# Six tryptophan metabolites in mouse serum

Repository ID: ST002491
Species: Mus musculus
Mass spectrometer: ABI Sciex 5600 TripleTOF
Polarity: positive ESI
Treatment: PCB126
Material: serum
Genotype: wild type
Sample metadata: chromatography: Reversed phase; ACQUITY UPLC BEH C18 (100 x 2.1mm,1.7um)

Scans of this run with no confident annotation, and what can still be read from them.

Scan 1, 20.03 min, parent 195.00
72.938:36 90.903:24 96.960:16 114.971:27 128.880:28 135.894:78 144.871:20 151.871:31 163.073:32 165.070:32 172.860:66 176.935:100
Likely inorganic or metal-containing ion. A better scan would help confirm this.

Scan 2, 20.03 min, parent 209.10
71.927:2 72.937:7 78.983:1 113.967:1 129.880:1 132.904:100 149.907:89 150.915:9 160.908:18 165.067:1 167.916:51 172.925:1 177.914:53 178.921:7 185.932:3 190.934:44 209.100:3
Likely inorganic or metal-containing ion.

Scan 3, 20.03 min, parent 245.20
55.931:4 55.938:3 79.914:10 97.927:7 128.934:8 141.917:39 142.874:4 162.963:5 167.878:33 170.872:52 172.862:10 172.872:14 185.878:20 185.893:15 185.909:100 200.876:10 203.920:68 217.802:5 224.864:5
Likely inorganic or metal-containing ion. A better scan would help confirm this.

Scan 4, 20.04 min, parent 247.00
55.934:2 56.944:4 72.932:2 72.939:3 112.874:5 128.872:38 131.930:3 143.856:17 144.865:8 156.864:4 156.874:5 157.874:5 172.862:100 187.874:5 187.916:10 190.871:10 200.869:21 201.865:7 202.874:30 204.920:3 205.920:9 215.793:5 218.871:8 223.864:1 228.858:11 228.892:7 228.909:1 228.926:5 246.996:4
Likely inorganic or metal-containing ion.
